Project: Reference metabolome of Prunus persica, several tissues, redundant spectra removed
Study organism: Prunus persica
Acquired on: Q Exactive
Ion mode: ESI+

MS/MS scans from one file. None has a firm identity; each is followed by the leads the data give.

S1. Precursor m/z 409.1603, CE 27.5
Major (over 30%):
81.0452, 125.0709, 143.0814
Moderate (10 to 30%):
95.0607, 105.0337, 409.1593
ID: Tentative formulas, best first: C19H25N2O8+ (92% of fragment height). Top candidate: [M+H]+ of C19H24N2O8. Assuming C19H25N2O8+: assigned ions: 143.0814 C6H11N2O2+, 125.0709 C6H9N2O+, 105.0337 C7H5O+, 95.0607 C5H7N2+, 81.0452 C4H5N2+.

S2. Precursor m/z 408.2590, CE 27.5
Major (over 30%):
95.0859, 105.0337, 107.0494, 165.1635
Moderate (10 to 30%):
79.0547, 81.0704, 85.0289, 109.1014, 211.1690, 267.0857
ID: C19H38NO8+; most likely C19H34O8 as [M+NH4]+. No structure assigned. Confidence 0.78.
Peak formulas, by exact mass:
  m/z 79.0547 C6H7+
  m/z 81.0704 C6H9+
  m/z 85.0289 C4H5O2+
  m/z 95.0859 C7H11+
  m/z 105.0337 C7H5O+
  m/z 107.0494 C7H7O+
  m/z 109.1014 C8H13+
  m/z 165.1635 C12H21+
  m/z 211.1690 C13H23O2+

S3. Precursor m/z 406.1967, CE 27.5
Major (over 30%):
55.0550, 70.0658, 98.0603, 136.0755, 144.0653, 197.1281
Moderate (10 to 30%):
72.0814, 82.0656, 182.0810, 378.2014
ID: C20H28N3O6+; most likely C20H27N3O6 as [M+H]+. No structure assigned. Confidence 0.82.
Peak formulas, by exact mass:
  m/z 55.0550 C4H7+
  m/z 70.0658 C4H8N+
  m/z 72.0814 C4H10N+
  m/z 82.0656 C5H8N+
  m/z 98.0603 C5H8NO+
  m/z 136.0755 C8H10NO+
  m/z 144.0653 C6H10NO3+
  m/z 182.0810 C9H12NO3+
  m/z 197.1281 C10H17N2O2+
  m/z 378.2014 C19H28N3O5+

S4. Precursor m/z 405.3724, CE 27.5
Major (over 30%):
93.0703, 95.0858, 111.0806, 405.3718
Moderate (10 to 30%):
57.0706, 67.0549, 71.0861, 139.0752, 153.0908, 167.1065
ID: Tentative formulas, best first: C27H49O2+ (81% of fragment height). Assuming C27H49O2+: peaks explained: 167.1065 C10H15O2+, 153.0908 C9H13O2+, 139.0752 C8H11O2+, 111.0806 C7H11O+, 95.0858 C7H11+, 93.0703 C7H9+, 71.0861 C5H11+, 67.0549 C5H7+, 57.0706 C4H9+.

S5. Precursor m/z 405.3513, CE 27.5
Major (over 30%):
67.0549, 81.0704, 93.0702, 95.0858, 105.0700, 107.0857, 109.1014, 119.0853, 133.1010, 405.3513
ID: Ion formula probably C30H45+. Confidence 0.89.
Peak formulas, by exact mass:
  m/z 67.0549 C5H7+
  m/z 81.0704 C6H9+
  m/z 93.0702 C7H9+
  m/z 95.0858 C7H11+
  m/z 105.0700 C8H9+
  m/z 107.0857 C8H11+
  m/z 109.1014 C8H13+
  m/z 119.0853 C9H11+
  m/z 133.1010 C10H13+
  m/z 405.3513 C30H45+ (precursor)

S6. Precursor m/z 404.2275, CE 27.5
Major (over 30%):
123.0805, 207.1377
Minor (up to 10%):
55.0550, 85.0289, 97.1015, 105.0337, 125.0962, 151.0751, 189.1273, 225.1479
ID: Tentative formulas, best first: C19H34NO8+ (93% of fragment height). Top candidate: [M+NH4]+ of C19H30O8. Assuming C19H34NO8+: main product ions: 225.1479 C13H21O3+, 207.1377 C13H19O2+, 189.1273 C13H17O+, 151.0751 C9H11O2+, 125.0962 C8H13O+, 123.0805 C8H11O+, 105.0337 C7H5O+, 97.1015 C7H13+, 85.0289 C4H5O2+, 55.0550 C4H7+.

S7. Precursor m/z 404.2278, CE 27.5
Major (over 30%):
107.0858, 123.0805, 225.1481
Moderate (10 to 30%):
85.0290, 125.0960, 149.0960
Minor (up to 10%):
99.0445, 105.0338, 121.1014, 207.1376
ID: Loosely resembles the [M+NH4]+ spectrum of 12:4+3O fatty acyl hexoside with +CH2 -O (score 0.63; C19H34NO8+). Tentative formulas, best first: C19H34NO8+ (97% of fragment height). Top candidate: [M+NH4]+ of C19H30O8. Assuming C19H34NO8+: fragment formulas: 225.1481 C13H21O3+, 207.1376 C13H19O2+, 149.0960 C10H13O+, 125.0960 C8H13O+, 123.0805 C8H11O+, 121.1014 C9H13+, 107.0858 C8H11+, 105.0338 C7H5O+, 99.0445 C5H7O2+, 85.0290 C4H5O2+.

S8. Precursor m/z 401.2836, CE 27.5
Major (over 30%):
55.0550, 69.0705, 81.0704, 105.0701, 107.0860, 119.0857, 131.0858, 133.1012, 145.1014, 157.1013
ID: Low-mass fragments fit 157.1013 C12H13+, 145.1014 C11H13+, 133.1012 C10H13+, 131.0858 C10H11+, 119.0857 C9H11+, 107.0860 C8H11+, 105.0701 C8H9+, 81.0704 C6H9+, 69.0705 C5H9+.

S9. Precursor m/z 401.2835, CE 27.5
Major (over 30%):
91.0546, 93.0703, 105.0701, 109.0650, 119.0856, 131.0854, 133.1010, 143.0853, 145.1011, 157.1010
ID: Tentative formulas, best first: C29H37O+ (96% of fragment height). Assuming C29H37O+: assigned ions: 157.1010 C12H13+, 145.1011 C11H13+, 143.0853 C11H11+, 133.1010 C10H13+, 131.0854 C10H11+, 119.0856 C9H11+, 109.0650 C7H9O+, 105.0701 C8H9+, 93.0703 C7H9+, 91.0546 C7H7+.

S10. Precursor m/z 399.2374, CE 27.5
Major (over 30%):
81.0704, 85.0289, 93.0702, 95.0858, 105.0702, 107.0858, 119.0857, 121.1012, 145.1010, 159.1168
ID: C21H35O7+; most likely C21H34O7 as [M+H]+. No structure assigned. Confidence 0.75.
Peak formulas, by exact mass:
  m/z 81.0704 C6H9+
  m/z 85.0289 C4H5O2+
  m/z 93.0702 C7H9+
  m/z 95.0858 C7H11+
  m/z 105.0702 C8H9+
  m/z 107.0858 C8H11+
  m/z 119.0857 C9H11+
  m/z 121.1012 C9H13+
  m/z 145.1010 C11H13+
  m/z 159.1168 C12H15+

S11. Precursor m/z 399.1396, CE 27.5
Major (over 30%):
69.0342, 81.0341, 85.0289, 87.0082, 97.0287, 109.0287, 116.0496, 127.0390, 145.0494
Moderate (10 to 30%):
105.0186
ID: [M+NH4]+ of C17H19NO9; a weak lead is N#CC(OC1OC(COC(=O)CC(=O)O)C(O)C(O)C1O)c1ccccc1 or something close to it. Confidence 0.68.
Candidates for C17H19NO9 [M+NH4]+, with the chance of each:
  N#CC(OC1OC(COC(=O)CC(=O)O)C(O)C(O)C1O)c1ccccc1, p=0.68
  none of these, p=0.32
Peak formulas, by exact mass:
  m/z 69.0342 C4H5O+
  m/z 81.0341 C5H5O+
  m/z 85.0289 C4H5O2+
  m/z 87.0082 C3H3O3+
  m/z 97.0287 C5H5O2+
  m/z 105.0186 C3H5O4+
  m/z 109.0287 C6H5O2+
  m/z 116.0496 C8H6N+
  m/z 127.0390 C6H7O3+
  m/z 145.0494 C6H9O4+

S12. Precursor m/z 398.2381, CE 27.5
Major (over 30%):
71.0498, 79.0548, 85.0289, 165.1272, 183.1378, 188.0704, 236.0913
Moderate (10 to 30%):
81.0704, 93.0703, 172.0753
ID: Low-mass fragments fit 93.0703 C7H9+, 85.0289 C4H5O2+, 81.0704 C6H9+, 79.0548 C6H7+, 71.0498 C4H7O+.

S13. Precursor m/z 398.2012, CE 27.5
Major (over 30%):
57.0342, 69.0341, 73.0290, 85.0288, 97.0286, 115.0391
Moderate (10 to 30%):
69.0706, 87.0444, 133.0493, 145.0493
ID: [M+NH4]+ of C16H28O10; a weak lead is C=C(C)CCOC1OC(COC2OCC(O)C(O)C2O)C(O)C(O)C1O or something close to it. Class: Fatty Acyls. Confidence 0.52.
Peak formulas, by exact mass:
  m/z 57.0342 C3H5O+
  m/z 69.0341 C4H5O+
  m/z 69.0706 C5H9+
  m/z 73.0290 C3H5O2+
  m/z 85.0288 C4H5O2+
  m/z 87.0444 C4H7O2+
  m/z 97.0286 C5H5O2+
  m/z 115.0391 C5H7O3+
  m/z 133.0493 C5H9O4+
  m/z 145.0493 C6H9O4+

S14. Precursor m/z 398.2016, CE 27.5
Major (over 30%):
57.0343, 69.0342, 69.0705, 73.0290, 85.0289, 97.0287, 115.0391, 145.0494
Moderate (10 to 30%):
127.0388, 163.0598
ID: [M+NH4]+ of C16H28O10; a weak lead is C=C(C)CCOC1OC(COC2OCC(O)C(O)C2O)C(O)C(O)C1O or something close to it. Class: Fatty Acyls. Confidence 0.52.
Peak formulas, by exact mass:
  m/z 57.0343 C3H5O+
  m/z 69.0342 C4H5O+
  m/z 69.0705 C5H9+
  m/z 73.0290 C3H5O2+
  m/z 85.0289 C4H5O2+
  m/z 97.0287 C5H5O2+
  m/z 115.0391 C5H7O3+
  m/z 127.0388 C6H7O3+
  m/z 145.0494 C6H9O4+
  m/z 163.0598 C6H11O5+

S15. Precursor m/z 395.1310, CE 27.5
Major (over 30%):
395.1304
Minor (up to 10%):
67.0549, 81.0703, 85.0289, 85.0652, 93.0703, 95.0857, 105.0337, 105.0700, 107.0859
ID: C17H24NaO9+; most likely C17H24O9 as [M+Na]+. No structure assigned. Confidence 0.71.
Peak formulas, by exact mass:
  m/z 67.0549 C5H7+
  m/z 81.0703 C6H9+
  m/z 85.0289 C4H5O2+
  m/z 85.0652 C5H9O+
  m/z 93.0703 C7H9+
  m/z 95.0857 C7H11+
  m/z 105.0337 C7H5O+
  m/z 105.0700 C8H9+
  m/z 107.0859 C8H11+
  m/z 395.1304 C17H24NaO9+ (precursor)

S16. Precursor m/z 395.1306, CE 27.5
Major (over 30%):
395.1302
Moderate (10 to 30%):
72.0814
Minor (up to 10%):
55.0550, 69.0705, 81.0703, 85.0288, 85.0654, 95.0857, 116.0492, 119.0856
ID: Tentative formulas, best first: C15H27N2O6S2+ (92% of fragment height). Low-mass fragments fit 119.0856 C9H11+, 116.0492 C8H6N+, 95.0857 C7H11+, 85.0654 C5H9O+, 85.0288 C4H5O2+, 81.0703 C6H9+, 72.0814 C4H10N+, 69.0705 C5H9+.

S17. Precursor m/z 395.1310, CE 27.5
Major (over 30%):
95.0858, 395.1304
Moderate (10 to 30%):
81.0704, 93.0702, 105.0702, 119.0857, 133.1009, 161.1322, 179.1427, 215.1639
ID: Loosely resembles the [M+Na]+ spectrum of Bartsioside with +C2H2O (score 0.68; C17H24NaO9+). Tentative formulas, best first: C23H23O4S+ (87% of fragment height); C17H24NaO9+ (87% of fragment height); C12H28O12P+ (87% of fragment height). Top candidate: [M+H]+ of C23H22O4S. Assuming C23H23O4S+: fragments: 161.1322 C12H17+, 133.1009 C10H13+, 119.0857 C9H11+, 105.0702 C8H9+, 95.0858 C7H11+, 93.0702 C7H9+, 81.0704 C6H9+.

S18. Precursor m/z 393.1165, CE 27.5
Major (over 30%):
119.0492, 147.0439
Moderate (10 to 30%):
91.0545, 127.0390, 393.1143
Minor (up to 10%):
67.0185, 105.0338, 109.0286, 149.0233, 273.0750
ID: Ion formula probably C19H21O9+. Confidence 0.83.
Peak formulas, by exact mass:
  m/z 67.0185 C4H3O+
  m/z 91.0545 C7H7+
  m/z 105.0338 C7H5O+
  m/z 109.0286 C6H5O2+
  m/z 119.0492 C8H7O+
  m/z 127.0390 C6H7O3+
  m/z 147.0439 C9H7O2+
  m/z 149.0233 C8H5O3+
  m/z 393.1143 C19H21O9+ (precursor)

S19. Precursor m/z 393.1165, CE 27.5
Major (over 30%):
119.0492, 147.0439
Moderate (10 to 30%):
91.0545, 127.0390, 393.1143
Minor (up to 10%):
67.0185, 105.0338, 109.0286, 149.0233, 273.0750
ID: Ion formula probably C19H21O9+. Confidence 0.83.
Peak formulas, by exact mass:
  m/z 67.0185 C4H3O+
  m/z 91.0545 C7H7+
  m/z 105.0338 C7H5O+
  m/z 109.0286 C6H5O2+
  m/z 119.0492 C8H7O+
  m/z 127.0390 C6H7O3+
  m/z 147.0439 C9H7O2+
  m/z 149.0233 C8H5O3+
  m/z 393.1143 C19H21O9+ (precursor)

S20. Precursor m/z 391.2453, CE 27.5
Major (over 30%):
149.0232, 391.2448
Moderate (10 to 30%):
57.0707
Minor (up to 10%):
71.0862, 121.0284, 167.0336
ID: Tentative formulas, best first: C21H36NaO5+ (81% of fragment height). Low-mass fragments fit 71.0862 C5H11+.

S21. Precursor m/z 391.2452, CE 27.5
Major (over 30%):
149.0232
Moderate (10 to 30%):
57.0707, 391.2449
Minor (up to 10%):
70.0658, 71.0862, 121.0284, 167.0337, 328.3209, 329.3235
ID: Ion formula probably C21H36NaO5+. The call may need more than this one scan. Confidence 0.63.
Candidates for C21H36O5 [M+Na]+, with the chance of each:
  1,2r-diacetoxy-4r-hydroxy-n-heptadeca-16-yne, C#CCCCCCCCCCCCC(O)CC(COC(C)=O)OC(C)=O, p=0.05
  [(2R,4R)-2-acetyloxy-1-hydroxyheptadec-16-yn-4-yl] acetate, C#CCCCCCCCCCCCC(CC(CO)OC(C)=O)OC(C)=O, p=0.05
  none of these, p=0.90
Peak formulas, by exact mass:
  m/z 57.0707 C4H9+
  m/z 71.0862 C5H11+
  m/z 121.0284 C7H5O2+
  m/z 149.0232 C8H5O3+
  m/z 167.0337 C8H7O4+
  m/z 391.2449 C21H36NaO5+ (precursor)

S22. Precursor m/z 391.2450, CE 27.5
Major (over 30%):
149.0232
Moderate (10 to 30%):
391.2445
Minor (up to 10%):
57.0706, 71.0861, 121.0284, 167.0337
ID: Tentative formulas, best first: C21H36NaO5+ (85% of fragment height). Low-mass fragments fit 71.0861 C5H11+.

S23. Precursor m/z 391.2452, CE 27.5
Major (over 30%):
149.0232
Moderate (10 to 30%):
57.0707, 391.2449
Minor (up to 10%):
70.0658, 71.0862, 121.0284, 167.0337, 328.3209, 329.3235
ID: Ion formula probably C21H36NaO5+. The call may need more than this one scan. Confidence 0.63.
Candidates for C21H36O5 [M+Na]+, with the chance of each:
  1,2r-diacetoxy-4r-hydroxy-n-heptadeca-16-yne, C#CCCCCCCCCCCCC(O)CC(COC(C)=O)OC(C)=O, p=0.05
  [(2R,4R)-2-acetyloxy-1-hydroxyheptadec-16-yn-4-yl] acetate, C#CCCCCCCCCCCCC(CC(CO)OC(C)=O)OC(C)=O, p=0.05
  none of these, p=0.90
Peak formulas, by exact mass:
  m/z 57.0707 C4H9+
  m/z 71.0862 C5H11+
  m/z 121.0284 C7H5O2+
  m/z 149.0232 C8H5O3+
  m/z 167.0337 C8H7O4+
  m/z 391.2449 C21H36NaO5+ (precursor)

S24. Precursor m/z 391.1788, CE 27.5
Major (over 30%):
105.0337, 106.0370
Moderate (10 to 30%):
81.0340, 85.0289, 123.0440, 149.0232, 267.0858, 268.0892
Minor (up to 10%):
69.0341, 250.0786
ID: Low-mass fragments fit 123.0440 C7H7O2+, 85.0289 C4H5O2+, 81.0340 C5H5O+, 69.0341 C4H5O+.

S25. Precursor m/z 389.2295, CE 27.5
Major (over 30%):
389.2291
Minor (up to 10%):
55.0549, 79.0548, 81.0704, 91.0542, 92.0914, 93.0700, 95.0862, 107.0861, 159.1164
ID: C21H34NaO5+; most likely C21H34O5 as [M+Na]+. No structure assigned.

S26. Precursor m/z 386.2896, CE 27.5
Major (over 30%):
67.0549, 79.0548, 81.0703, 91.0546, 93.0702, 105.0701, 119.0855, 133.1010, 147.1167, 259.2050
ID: A weak lead: MG 18:3;O, C21H36O5, [M+NH4]+. Confidence 0.56.
Peak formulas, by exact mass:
  m/z 67.0549 C5H7+
  m/z 79.0548 C6H7+
  m/z 81.0703 C6H9+
  m/z 91.0546 C7H7+
  m/z 93.0702 C7H9+
  m/z 105.0701 C8H9+
  m/z 119.0855 C9H11+
  m/z 133.1010 C10H13+
  m/z 147.1167 C11H15+
  m/z 259.2050 C18H27O+

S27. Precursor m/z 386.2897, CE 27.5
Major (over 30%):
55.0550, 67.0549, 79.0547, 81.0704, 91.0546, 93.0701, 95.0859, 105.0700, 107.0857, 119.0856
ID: A weak lead: MG 18:3;O, C21H36O5, [M+NH4]+. Confidence 0.56.
Peak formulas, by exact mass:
  m/z 55.0550 C4H7+
  m/z 67.0549 C5H7+
  m/z 79.0547 C6H7+
  m/z 81.0704 C6H9+
  m/z 91.0546 C7H7+
  m/z 93.0701 C7H9+
  m/z 95.0859 C7H11+
  m/z 105.0700 C8H9+
  m/z 107.0857 C8H11+
  m/z 119.0856 C9H11+

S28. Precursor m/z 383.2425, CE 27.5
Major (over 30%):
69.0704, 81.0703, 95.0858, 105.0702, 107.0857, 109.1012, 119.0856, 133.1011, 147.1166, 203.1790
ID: C21H35O6+; most likely C21H34O6 as [M+H]+. No structure assigned. Class: Prenol lipids. Confidence 0.75.
Peak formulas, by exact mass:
  m/z 69.0704 C5H9+
  m/z 81.0703 C6H9+
  m/z 95.0858 C7H11+
  m/z 105.0702 C8H9+
  m/z 107.0857 C8H11+
  m/z 109.1012 C8H13+
  m/z 119.0856 C9H11+
  m/z 133.1011 C10H13+
  m/z 147.1166 C11H15+
  m/z 203.1790 C15H23+

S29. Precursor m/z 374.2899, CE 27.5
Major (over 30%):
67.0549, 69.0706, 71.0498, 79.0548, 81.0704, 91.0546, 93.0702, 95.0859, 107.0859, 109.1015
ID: C20H40NO5+; most likely C20H36O5 as [M+NH4]+. No structure assigned. Confidence 0.84.
Peak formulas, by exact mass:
  m/z 67.0549 C5H7+
  m/z 69.0706 C5H9+
  m/z 71.0498 C4H7O+
  m/z 79.0548 C6H7+
  m/z 81.0704 C6H9+
  m/z 91.0546 C7H7+
  m/z 93.0702 C7H9+
  m/z 95.0859 C7H11+
  m/z 107.0859 C8H11+
  m/z 109.1015 C8H13+

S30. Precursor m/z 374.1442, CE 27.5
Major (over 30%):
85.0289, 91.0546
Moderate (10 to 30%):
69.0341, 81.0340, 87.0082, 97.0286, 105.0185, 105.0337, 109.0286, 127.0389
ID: [M+NH4]+ of C16H20O9; a weak lead is O=C(O)CC(=O)OCC1OC(OCc2ccccc2)C(O)C(O)C1O or something close to it. Class: Organooxygen compounds. Confidence 0.54.
Candidates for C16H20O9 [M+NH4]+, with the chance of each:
  O=C(O)CC(=O)OCC1OC(OCc2ccccc2)C(O)C(O)C1O, p=0.54
  none of these, p=0.46
Peak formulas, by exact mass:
  m/z 69.0341 C4H5O+
  m/z 81.0340 C5H5O+
  m/z 85.0289 C4H5O2+
  m/z 87.0082 C3H3O3+
  m/z 91.0546 C7H7+
  m/z 97.0286 C5H5O2+
  m/z 105.0185 C3H5O4+
  m/z 105.0337 C7H5O+
  m/z 109.0286 C6H5O2+
  m/z 127.0389 C6H7O3+

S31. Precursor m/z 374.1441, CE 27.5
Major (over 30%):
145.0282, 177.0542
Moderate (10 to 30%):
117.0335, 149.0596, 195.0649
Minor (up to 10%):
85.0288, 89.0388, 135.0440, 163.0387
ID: [M+NH4]+ of C16H20O9; a weak lead is COc1cc(C=CC(=O)O)ccc1OC1OC(CO)C(O)C(O)C1O or something close to it. Class: Organooxygen compounds. Confidence 0.61.
Candidates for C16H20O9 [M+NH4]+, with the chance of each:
  COc1cc(C=CC(=O)O)ccc1OC1OC(CO)C(O)C(O)C1O, p=0.61
  Feruloyl Hexoside, COc1cc(C=CC(=O)OC2OC(CO)C(O)C(O)C2O)ccc1O, p=0.12
  none of these, p=0.27
Peak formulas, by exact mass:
  m/z 85.0288 C4H5O2+
  m/z 89.0388 C7H5+
  m/z 117.0335 C8H5O+
  m/z 145.0282 C9H5O2+
  m/z 149.0596 C9H9O2+
  m/z 163.0387 C9H7O3+
  m/z 177.0542 C10H9O3+
  m/z 195.0649 C10H11O4+

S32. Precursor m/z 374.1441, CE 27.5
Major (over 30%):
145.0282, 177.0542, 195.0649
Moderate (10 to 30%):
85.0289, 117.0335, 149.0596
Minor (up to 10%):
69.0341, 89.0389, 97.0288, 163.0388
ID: [M+NH4]+ of C16H20O9; a weak lead is COc1cc(C=CC(=O)O)ccc1OC1OC(CO)C(O)C(O)C1O or something close to it. Class: Organooxygen compounds. Confidence 0.61.
Candidates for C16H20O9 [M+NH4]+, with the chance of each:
  COc1cc(C=CC(=O)O)ccc1OC1OC(CO)C(O)C(O)C1O, p=0.61
  Feruloyl Hexoside, COc1cc(C=CC(=O)OC2OC(CO)C(O)C(O)C2O)ccc1O, p=0.12
  none of these, p=0.27
Peak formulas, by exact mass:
  m/z 69.0341 C4H5O+
  m/z 85.0289 C4H5O2+
  m/z 89.0389 C7H5+
  m/z 97.0288 C5H5O2+
  m/z 117.0335 C8H5O+
  m/z 145.0282 C9H5O2+
  m/z 149.0596 C9H9O2+
  m/z 163.0388 C9H7O3+
  m/z 177.0542 C10H9O3+
  m/z 195.0649 C10H11O4+

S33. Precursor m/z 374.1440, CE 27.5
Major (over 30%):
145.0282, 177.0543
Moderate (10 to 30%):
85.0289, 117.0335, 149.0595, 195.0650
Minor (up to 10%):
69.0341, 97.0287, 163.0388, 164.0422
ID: [M+NH4]+ of C16H20O9; a weak lead is COc1cc(C=CC(=O)O)ccc1OC1OC(CO)C(O)C(O)C1O or something close to it. Confidence 0.61.
Candidates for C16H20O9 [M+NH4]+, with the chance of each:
  COc1cc(C=CC(=O)O)ccc1OC1OC(CO)C(O)C(O)C1O, p=0.61
  Feruloyl Hexoside, COc1cc(C=CC(=O)OC2OC(CO)C(O)C(O)C2O)ccc1O, p=0.12
  none of these, p=0.27
Peak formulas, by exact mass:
  m/z 69.0341 C4H5O+
  m/z 85.0289 C4H5O2+
  m/z 97.0287 C5H5O2+
  m/z 117.0335 C8H5O+
  m/z 145.0282 C9H5O2+
  m/z 149.0595 C9H9O2+
  m/z 163.0388 C9H7O3+
  m/z 177.0543 C10H9O3+
  m/z 195.0650 C10H11O4+

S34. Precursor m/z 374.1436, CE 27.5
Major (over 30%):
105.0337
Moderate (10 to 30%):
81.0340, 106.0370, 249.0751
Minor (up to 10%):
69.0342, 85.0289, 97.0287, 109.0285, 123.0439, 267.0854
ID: C16H24NO9+; most likely C16H20O9 as [M+NH4]+. No structure assigned. Class: Benzene and substituted derivatives. Confidence 0.89.
Peak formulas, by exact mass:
  m/z 69.0342 C4H5O+
  m/z 81.0340 C5H5O+
  m/z 85.0289 C4H5O2+
  m/z 97.0287 C5H5O2+
  m/z 105.0337 C7H5O+
  m/z 109.0285 C6H5O2+
  m/z 123.0439 C7H7O2+
  m/z 249.0751 C13H13O5+
